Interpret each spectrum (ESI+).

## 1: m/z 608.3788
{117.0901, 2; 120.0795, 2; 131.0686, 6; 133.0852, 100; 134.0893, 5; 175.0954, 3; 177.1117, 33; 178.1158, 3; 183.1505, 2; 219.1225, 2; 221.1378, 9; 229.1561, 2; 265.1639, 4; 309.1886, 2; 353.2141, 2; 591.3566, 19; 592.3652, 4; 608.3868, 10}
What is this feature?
[M+NH4]+ of C26H54O14, probably HO-PEG13-OH, OCCOCCOCCOCCOCCOCCOCCOCCOCCOCCOCCOCCOCCO. (p = 0.90). Eluted at 5.1 min.
Peaks:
  591.3566 = C26H55O14+ loss of NH3
  608.3868 = C26H58NO14+ precursor
Ranked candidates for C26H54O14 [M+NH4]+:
  HO-PEG13-OH, OCCOCCOCCOCCOCCOCCOCCOCCOCCOCCOCCOCCOCCO, p=0.90
  something else, p=0.10

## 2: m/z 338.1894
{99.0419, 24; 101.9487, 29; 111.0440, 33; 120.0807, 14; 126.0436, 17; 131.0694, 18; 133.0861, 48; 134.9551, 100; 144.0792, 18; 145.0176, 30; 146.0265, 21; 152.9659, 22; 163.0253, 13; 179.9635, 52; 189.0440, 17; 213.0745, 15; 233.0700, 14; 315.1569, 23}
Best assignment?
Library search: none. No formula scored well. Eluted at 5.2 min.

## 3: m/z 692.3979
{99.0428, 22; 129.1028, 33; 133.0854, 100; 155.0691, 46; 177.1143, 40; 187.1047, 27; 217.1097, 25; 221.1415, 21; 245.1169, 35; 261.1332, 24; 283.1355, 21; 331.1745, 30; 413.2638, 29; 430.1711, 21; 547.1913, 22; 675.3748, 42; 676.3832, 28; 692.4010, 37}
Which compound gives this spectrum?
Tentative composition C30H62NO16+. This ion alone may not settle the call. (p = 0.52). Eluted at 5.2 min.
Peaks:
  99.0428 = C5H7O2+
  155.0691 = C8H11O3+
  245.1169 = C15H17O3+
  261.1332 = C12H21O6+
  283.1355 = C11H23O8+
  331.1745 = C16H27O7+
  675.3748 = C30H59O16+ loss of NH3
  692.4010 = C30H62NO16+ precursor

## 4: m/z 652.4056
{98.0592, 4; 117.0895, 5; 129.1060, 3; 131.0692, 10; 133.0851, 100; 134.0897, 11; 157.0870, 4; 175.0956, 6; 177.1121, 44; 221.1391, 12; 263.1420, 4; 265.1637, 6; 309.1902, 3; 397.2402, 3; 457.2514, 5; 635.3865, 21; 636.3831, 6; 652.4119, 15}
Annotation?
[M+NH4]+ of C28H58O15; best candidate, uncertain: HO-PEG14-OH, OCCOCCOCCOCCOCCOCCOCCOCCOCCOCCOCCOCCOCCOCCO. (p = 0.51). Eluted at 5.2 min.
Peaks:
  117.0895 = C6H13O2+
  635.3865 = C28H59O15+ loss of NH3
  636.3831 = C27H58NO15+ loss of CH4
  652.4119 = C28H62NO15+ precursor
Ranked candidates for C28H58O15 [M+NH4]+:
  HO-PEG14-OH, OCCOCCOCCOCCOCCOCCOCCOCCOCCOCCOCCOCCOCCOCCO, p=0.51
  something else, p=0.49

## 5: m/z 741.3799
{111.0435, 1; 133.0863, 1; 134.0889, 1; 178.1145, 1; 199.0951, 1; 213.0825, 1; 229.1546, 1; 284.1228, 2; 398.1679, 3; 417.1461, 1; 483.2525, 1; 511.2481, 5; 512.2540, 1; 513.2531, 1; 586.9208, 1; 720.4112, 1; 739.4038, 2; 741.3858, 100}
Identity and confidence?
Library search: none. No formula scored well. Eluted at 5.3 min.

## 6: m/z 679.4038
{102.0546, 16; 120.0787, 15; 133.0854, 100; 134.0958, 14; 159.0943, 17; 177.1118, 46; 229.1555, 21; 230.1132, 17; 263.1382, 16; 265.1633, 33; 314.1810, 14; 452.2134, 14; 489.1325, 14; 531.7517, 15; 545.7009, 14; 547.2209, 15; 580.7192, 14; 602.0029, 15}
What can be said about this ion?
[M+H]+ of C30H62O16; best candidate, uncertain: HO-PEG15-OH, OCCOCCOCCOCCOCCOCCOCCOCCOCCOCCOCCOCCOCCOCCOCCO. Much of the strong signal is not assigned to this ion. Eluted at 5.4 min.

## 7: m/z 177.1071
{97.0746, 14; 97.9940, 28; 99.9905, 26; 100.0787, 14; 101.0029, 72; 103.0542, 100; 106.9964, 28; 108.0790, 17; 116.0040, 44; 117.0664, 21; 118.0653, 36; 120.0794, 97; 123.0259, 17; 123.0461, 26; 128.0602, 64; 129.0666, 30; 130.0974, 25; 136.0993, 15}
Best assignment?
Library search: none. No formula scored well. Eluted at 5.4 min.

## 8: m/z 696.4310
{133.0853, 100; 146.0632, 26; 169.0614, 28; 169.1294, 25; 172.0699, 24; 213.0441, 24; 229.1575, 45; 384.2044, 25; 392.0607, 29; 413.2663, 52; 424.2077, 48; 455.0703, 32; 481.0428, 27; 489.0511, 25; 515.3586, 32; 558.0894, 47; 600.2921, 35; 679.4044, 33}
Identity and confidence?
Tentative composition C30H66NO16+. This scan alone may not settle the call. Eluted at 5.4 min.

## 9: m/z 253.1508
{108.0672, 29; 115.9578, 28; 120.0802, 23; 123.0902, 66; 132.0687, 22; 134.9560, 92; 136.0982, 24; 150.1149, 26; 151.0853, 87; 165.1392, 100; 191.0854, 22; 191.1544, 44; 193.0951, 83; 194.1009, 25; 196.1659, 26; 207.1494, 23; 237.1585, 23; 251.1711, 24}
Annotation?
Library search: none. No formula scored well. By mass alone: 165.1392 C10H17N2+. Eluted at 5.5 min.

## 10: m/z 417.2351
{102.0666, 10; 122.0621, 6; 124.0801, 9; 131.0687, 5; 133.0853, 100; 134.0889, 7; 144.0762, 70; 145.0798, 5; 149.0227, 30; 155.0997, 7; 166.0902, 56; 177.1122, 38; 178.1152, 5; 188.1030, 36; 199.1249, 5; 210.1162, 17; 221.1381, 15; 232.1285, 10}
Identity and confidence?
C23H33N2O5+; most likely C23H32N2O5 as [M+H]+. No structure assigned. This scan alone may not settle the call. (p = 0.72). Eluted at 5.6 min.
Peaks:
  149.0227 = C8H5O3+

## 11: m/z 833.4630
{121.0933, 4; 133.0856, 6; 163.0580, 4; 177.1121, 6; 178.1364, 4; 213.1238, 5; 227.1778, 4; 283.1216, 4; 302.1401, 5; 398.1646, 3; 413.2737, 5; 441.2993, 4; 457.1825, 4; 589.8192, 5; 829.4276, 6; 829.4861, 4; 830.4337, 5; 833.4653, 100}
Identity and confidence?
Tentative composition C46H65N4O10+. This ion alone may not settle the call. (p = 0.52). Eluted at 5.6 min.
Peaks:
  227.1778 = C17H23+
  833.4653 = C46H65N4O10+ precursor

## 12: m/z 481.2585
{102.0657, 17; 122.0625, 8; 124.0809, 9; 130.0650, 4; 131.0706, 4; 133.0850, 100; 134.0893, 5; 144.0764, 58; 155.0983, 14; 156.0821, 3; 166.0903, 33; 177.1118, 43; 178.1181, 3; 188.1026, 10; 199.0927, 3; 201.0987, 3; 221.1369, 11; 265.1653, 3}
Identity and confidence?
[M+Na]+ of C20H42O11, probably decaethylene glycol, OCCOCCOCCOCCOCCOCCOCCOCCOCCOCCO. (p = 0.74). Eluted at 5.8 min.
Ranked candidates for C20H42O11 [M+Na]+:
  decaethylene glycol, OCCOCCOCCOCCOCCOCCOCCOCCOCCOCCO, p=0.74
  something else, p=0.26

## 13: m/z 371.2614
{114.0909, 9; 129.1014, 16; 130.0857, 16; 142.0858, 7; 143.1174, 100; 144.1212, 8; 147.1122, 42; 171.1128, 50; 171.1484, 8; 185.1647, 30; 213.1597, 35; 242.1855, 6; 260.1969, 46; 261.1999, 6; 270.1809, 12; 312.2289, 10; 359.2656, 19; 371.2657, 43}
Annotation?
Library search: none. Ranked ion formulas (unconfirmed): C18H35N4O4+, score 0.15. Eluted at 5.8 min.

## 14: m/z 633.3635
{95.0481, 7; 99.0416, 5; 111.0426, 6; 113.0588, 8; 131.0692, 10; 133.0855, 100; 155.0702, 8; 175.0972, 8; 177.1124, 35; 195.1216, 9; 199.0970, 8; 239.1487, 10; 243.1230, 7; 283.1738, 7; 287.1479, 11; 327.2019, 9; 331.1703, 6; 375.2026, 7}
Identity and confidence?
Tentative composition C28H57O15+. This scan alone may not settle the call. (p = 0.71). Eluted at 5.9 min.
Peaks:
  95.0481 = C6H7O+
  99.0416 = C5H7O2+
  111.0426 = C6H7O2+
  113.0588 = C6H9O2+
  155.0702 = C8H11O3+
  195.1216 = C8H19O5+
  199.0970 = C10H15O4+
  239.1487 = C10H23O6+
  243.1230 = C12H19O5+
  283.1738 = C12H27O7+
  287.1479 = C14H23O6+
  327.2019 = C14H31O8+
Ranked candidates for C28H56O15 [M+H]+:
  COC(=O)CCOCCOCCOCCOCCOCCOCCOCCOCCOCCOCCOCCOCCO, p=0.27
  CC(=O)OCCOCCOCCOCCOCCOCCOCCOCCOCCOCCOCCOCCOCCO, p=0.07
  something else, p=0.66

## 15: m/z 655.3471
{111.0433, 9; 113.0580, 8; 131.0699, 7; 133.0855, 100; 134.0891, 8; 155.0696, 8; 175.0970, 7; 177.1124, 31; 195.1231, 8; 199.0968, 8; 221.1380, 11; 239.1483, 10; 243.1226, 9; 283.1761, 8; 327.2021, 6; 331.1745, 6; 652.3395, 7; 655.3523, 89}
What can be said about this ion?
C30H55O15+; most likely C30H54O15 as [M+H]+. No structure assigned. (p = 0.73). Eluted at 5.9 min.
Peaks:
  111.0433 = C6H7O2+
  113.0580 = C6H9O2+
  155.0696 = C8H11O3+
  195.1231 = C8H19O5+
  199.0968 = C10H15O4+
  239.1483 = C10H23O6+
  243.1226 = C12H19O5+
  283.1761 = C12H27O7+
  327.2021 = C14H31O8+
  331.1745 = C16H27O7+
  655.3523 = C30H55O15+ precursor

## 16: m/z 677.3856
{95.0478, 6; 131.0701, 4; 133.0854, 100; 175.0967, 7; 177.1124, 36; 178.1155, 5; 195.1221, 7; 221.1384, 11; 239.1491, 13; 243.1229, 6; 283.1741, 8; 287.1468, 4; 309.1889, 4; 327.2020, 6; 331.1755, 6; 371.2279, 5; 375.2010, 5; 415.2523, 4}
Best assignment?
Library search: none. Ranked ion formulas (unconfirmed): C37H57O11+, score 0.23. Eluted at 6.0 min.

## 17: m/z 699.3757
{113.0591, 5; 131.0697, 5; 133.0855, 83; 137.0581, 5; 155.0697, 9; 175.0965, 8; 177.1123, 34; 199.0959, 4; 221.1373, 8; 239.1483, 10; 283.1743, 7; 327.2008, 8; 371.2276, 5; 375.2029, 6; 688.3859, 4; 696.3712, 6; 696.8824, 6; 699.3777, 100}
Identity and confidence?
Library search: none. Ranked ion formulas (unconfirmed): C32H59O16+, score 0.29. Eluted at 6.0 min.

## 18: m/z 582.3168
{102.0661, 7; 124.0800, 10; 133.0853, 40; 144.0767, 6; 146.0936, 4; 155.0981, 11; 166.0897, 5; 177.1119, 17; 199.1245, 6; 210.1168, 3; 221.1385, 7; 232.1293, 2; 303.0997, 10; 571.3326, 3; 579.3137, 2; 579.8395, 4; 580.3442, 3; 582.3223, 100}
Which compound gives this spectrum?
Tentative composition C24H53ClNO12+. (p = 0.58). Eluted at 6.1 min.
Peaks:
  199.1245 = C12H20Cl+
  582.3223 = C24H53ClNO12+ precursor
Ranked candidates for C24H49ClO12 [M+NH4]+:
  OCCOCCOCCOCCOCCOCCOCCOCCOCCOCCOCCOCCCl, p=0.50
  something else, p=0.50

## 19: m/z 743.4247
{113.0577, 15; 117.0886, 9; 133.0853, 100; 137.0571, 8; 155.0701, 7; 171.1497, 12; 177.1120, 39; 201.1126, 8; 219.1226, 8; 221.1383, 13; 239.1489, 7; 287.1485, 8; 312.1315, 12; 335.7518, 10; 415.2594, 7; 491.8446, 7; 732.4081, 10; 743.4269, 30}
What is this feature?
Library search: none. Ranked ion formulas (unconfirmed): C49H59O6+, score 0.15. Eluted at 6.1 min.

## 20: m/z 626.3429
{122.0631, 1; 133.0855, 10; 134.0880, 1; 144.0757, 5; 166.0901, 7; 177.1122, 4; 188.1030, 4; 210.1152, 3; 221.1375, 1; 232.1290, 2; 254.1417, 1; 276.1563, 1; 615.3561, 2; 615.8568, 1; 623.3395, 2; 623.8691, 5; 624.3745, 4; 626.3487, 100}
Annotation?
Tentative composition C30H53NNaO11+. This ion alone may not settle the call. (p = 0.72). Eluted at 6.2 min.

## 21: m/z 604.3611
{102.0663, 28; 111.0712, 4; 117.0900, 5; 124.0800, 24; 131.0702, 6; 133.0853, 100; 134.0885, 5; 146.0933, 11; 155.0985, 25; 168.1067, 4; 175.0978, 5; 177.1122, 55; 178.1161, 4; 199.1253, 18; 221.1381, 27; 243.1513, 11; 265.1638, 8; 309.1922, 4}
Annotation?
Tentative composition C30H54NO11+. This scan alone may not settle the call. (p = 0.78). Eluted at 6.2 min.
Peaks:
  117.0900 = C6H13O2+

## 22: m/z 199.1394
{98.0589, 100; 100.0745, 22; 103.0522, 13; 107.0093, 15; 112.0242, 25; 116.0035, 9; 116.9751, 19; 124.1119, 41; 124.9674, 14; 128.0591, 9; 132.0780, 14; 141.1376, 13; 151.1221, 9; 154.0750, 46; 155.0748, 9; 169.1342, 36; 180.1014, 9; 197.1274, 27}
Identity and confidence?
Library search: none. No formula scored well. By mass alone: 124.1119 C8H14N+. Eluted at 6.2 min.

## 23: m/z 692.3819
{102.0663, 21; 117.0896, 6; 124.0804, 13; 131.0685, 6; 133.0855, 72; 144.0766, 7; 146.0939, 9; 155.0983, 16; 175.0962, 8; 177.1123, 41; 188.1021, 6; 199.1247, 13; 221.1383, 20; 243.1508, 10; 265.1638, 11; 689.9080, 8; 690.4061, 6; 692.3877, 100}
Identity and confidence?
Tentative composition C33H58NO14+. This scan alone may not settle the call. (p = 0.78). Eluted at 6.4 min.
Peaks:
  117.0896 = C6H13O2+
  692.3877 = C33H58NO14+ precursor

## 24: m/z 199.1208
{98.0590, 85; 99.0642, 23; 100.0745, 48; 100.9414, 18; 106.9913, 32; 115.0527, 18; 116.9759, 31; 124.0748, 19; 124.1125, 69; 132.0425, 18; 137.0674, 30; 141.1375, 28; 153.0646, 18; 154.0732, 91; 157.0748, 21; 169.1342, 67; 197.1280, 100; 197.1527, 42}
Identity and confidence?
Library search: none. No formula scored well. Precursor loses C3H6 to 157.0748. By mass alone: 124.1125 C8H14N+. Eluted at 6.4 min.

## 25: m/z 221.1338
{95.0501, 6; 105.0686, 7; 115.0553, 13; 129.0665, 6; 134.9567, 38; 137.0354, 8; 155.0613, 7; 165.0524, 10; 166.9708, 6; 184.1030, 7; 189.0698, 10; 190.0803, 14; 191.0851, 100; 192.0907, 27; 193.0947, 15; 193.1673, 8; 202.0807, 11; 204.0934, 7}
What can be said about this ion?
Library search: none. No formula scored well. Eluted at 6.5 min.

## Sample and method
Sample origin: Photorhabdus or Xenorhabdus
Acquired on: impact
Preparation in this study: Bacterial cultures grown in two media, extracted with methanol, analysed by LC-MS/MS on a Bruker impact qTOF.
Method: Bruker impact qTOF LC-MS/MS
Extract: methanol
Material: bacterial culture extract
Data set: PhotoXeno Thai screen
Keywords: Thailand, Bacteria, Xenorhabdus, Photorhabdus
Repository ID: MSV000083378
